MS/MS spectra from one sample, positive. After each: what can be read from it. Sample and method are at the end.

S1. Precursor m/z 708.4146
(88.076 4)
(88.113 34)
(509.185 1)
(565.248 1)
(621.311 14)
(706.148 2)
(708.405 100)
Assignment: Small ions: 88.113 C5H14N+, 88.076 C4H10NO+. RT = 4.6 min

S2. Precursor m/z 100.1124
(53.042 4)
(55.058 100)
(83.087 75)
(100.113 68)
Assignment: Ion formula C6H14N+; adduct and structure open. RT = 4.9 min

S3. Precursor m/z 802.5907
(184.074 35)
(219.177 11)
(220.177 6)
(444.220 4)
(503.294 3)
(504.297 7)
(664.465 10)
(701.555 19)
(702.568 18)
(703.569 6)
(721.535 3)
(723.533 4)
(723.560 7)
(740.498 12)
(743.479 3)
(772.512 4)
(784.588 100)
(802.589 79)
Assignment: Ion formula probably C44H85NO9P+. A better scan would help confirm this. Confidence 0.60. RT = 5.2 min.
Peaks:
- 802.589 C44H85NO9P+ (precursor)
- 784.588 C44H83NO8P+ (loss of H2O)
- 702.568 C43H76NO6+
- 184.074 C5H15NO4P+

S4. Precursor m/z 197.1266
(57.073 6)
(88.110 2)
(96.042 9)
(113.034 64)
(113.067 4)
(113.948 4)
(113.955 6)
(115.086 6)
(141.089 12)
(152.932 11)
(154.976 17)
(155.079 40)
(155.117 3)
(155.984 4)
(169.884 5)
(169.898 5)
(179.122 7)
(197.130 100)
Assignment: Losses from the precursor: C3H6 to 155.079. Small ions: 115.086 C5H11N2O+, 113.034 C4H5N2O2+. RT = 5.0 min

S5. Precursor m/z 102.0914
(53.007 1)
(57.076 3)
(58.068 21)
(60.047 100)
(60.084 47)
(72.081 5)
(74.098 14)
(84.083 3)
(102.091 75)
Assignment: Ion formula probably C5H12NO+. RT = 4.9 min

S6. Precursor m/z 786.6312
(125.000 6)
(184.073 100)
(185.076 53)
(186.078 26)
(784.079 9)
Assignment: Ion formula probably C45H87NO7P+. RT = 6.4 min

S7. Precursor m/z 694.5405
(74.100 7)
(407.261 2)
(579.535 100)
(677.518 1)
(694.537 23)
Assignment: Ion formula probably C37H77NO8P+. A better scan would help confirm this. RT = 5.0 min

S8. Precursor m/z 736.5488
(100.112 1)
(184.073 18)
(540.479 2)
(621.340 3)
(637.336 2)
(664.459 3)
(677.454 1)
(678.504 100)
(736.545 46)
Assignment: Formula candidates: C39H79NO9P+ (score 0.76, explains 74%). Top candidate: [M+H]+ of C39H78NO9P. Under C39H79NO9P+: fragment formulas: 678.504 C36H73NO8P+, 184.073 C5H15NO4P+. RT = 5.3 min

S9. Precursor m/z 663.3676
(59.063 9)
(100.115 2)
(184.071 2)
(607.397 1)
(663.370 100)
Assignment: Ion formula probably C35H57N2O6P2+. This ion alone may not settle the call. RT = 5.1 min

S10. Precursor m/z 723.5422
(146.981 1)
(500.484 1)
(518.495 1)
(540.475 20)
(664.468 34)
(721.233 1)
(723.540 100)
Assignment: Tentatively the lipid SM 34:2;O2 (C39H77N2O6P, [M+Na]+). Confidence 0.55. RT = 5.3 min.
Peaks:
- 723.540 C39H77N2NaO6P+ (precursor)
- 664.468 C36H68NNaO6P+ (loss of C3H9N)

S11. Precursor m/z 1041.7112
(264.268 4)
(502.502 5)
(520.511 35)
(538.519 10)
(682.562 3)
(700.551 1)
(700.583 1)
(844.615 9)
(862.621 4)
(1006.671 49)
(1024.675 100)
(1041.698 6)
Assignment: C52H101N2O18+; most likely C52H97NO18 as [M+NH4]+. No structure assigned. Likely class: Sphingolipids. Confidence 0.98. RT = 5.6 min.
Chance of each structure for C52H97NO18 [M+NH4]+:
- CCCCCCCCCCCCCC=CC(O)C(COC1OC(CO)C(OC2OC(CO)C(OC3OC(CO)C(O)C(O)C3O)C(O)C2O)C(O)C1O)NC(=O)CCCCCCCCCCCCCCC (0.30)
- iGb3Cer d18:0/16:1, CCCCCCCCCC=CCCCCC(=O)NC(COC1OC(CO)C(OC2OC(CO)C(O)C(OC3OC(CO)C(O)C(O)C3O)C2O)C(O)C1O)C(O)CCCCCCCCCCCCCCC (0.09)
- CCCCCCCCCCCCCC=CC(O)C(COC1OC(COC2OC(COC3OC(CO)C(O)C(O)C3O)C(O)C(O)C2O)C(O)C(O)C1O)NC(=O)CCCCCCCCCCCCCCC (0.06)
- CCCCCCCCCCC=CCCCCCCCCCCCC(=O)NC(COC1OC(CO)C(OC2OC(CO)C(OC3OC(CO)C(O)C(O)C3O)C(O)C2O)C(O)C1O)C(O)CCCCCCC (0.03)
- none of these (0.52)
Peaks:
- 1041.698 C52H101N2O18+ (precursor)
- 1024.675 C52H98NO18+ (loss of NH3)
- 1006.671 C52H96NO17+ (loss of H2O + NH3)
- 844.615 C46H86NO12+

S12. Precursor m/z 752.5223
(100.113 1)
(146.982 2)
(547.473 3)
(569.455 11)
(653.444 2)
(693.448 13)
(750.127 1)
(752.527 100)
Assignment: Losses from the precursor: C3H9N to 693.448. Small ions: 100.113 C6H14N+. RT = 5.6 min

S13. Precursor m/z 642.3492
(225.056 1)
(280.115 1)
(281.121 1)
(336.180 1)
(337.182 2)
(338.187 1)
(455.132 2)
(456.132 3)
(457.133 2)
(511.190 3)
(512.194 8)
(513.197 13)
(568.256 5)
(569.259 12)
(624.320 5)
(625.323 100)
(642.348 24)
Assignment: Formula candidates: C39H46F2N3O3+ (score 0.10, explains 83%). Losses from the precursor: NH3 to 625.323. RT = 4.7 min

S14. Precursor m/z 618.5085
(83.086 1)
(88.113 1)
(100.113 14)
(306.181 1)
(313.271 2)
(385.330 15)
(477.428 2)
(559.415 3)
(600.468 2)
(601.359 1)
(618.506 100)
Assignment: Small ions: 100.113 C6H14N+, 83.086 C6H11+. RT = 5.6 min

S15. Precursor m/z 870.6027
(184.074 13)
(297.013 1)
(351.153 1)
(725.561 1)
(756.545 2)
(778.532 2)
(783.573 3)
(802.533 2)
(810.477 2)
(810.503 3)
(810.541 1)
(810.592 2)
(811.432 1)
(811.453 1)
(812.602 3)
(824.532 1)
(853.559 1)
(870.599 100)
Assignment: Ion formula probably C51H85NO8P+. A better scan would help confirm this. Confidence 0.71. RT = 5.7 min.
Peaks:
- 870.599 C51H85NO8P+ (precursor)
- 810.541 C48H77NO7P+ (loss of C3H8O)
- 802.533 C50H75O6P+•
- 778.532 C48H75O6P+•
- 725.561 C46H78O4P+
- 184.074 C5H15NO4P+

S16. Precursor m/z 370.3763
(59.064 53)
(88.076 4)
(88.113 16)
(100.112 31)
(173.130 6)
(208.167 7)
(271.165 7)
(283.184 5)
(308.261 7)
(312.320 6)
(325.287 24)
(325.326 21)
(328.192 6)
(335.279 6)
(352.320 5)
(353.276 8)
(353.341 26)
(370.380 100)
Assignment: Small ions: 100.112 C6H14N+, 88.113 C5H14N+, 88.076 C4H10NO+. RT = 4.3 min

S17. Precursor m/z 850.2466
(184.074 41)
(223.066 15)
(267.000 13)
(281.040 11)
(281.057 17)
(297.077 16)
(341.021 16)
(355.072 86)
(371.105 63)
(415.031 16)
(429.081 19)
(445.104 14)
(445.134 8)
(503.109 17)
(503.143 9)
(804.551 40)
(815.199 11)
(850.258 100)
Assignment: Likely siloxane background ion. A better scan would help confirm this. Confidence 0.92. RT = 6.2 min

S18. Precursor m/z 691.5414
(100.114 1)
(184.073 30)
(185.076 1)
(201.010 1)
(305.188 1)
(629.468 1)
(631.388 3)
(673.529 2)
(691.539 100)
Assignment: Likely the lipid SM 32:1;O3 (C37H75N2O7P, [M+H]+). A better scan would help confirm this. Confidence 0.73. RT = 4.9 min.
Peaks:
- 691.539 C37H76N2O7P+ (precursor)
- 673.529 C37H74N2O6P+ (loss of H2O)
- 184.073 C5H15NO4P+

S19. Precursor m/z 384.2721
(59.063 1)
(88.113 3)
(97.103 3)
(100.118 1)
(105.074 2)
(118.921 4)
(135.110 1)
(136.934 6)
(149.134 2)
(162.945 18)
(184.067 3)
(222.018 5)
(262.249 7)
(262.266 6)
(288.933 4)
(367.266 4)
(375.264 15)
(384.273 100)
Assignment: Small ions: 88.113 C5H14N+. RT = 6.0 min

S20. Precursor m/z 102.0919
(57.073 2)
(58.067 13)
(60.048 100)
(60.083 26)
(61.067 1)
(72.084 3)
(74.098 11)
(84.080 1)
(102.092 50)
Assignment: Ion formula probably C5H12NO+. RT = 5.4 min

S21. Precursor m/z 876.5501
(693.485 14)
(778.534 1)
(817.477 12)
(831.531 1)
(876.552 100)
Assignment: C50H80NNaO8P+; most likely C50H80NO8P as [M+Na]+. No structure assigned. A better scan would help confirm this. Confidence 0.84. RT = 5.7 min.
Peaks:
- 876.552 C50H80NNaO8P+ (precursor)
- 831.531 C49H77NaO7P+ (loss of CH3NO)
- 817.477 C47H71NaO8P+ (loss of C3H9N)

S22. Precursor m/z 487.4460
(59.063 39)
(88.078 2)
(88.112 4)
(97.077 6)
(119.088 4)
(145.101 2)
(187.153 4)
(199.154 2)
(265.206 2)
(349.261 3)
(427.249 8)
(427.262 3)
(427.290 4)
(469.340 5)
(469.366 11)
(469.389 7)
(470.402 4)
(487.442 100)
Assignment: Small ions: 145.101 C11H13+, 97.077 C5H9N2+, 88.112 C5H14N+. RT = 4.5 min

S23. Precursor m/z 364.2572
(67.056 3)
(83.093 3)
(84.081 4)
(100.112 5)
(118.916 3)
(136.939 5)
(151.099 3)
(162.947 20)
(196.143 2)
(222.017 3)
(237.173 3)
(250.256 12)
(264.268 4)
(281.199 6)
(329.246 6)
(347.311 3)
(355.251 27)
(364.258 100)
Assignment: Small ions: 100.112 C6H14N+, 84.081 C5H10N+. RT = 5.5 min

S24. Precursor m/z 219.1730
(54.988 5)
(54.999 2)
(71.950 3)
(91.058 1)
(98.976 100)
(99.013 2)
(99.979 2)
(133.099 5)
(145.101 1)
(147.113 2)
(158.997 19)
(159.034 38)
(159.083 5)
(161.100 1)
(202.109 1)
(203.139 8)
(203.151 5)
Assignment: Ion formula probably C15H23O+. The call may need more than this one scan. Much of the strong signal is not assigned to this ion. RT = 5.2 min

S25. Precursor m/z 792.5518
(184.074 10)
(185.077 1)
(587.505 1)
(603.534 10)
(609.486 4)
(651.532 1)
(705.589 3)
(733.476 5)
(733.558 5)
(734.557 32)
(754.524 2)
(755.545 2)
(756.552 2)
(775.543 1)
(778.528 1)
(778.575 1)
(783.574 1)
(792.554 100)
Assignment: Ion formula probably C45H79NO8P+. RT = 6.1 min

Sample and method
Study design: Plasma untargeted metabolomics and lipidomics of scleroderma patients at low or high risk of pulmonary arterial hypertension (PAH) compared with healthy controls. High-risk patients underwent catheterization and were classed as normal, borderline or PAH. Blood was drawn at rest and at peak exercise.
Sample metadata: method: reversed-phase LC-MS, positive mode, QTOF; run type: pooled QC
Project: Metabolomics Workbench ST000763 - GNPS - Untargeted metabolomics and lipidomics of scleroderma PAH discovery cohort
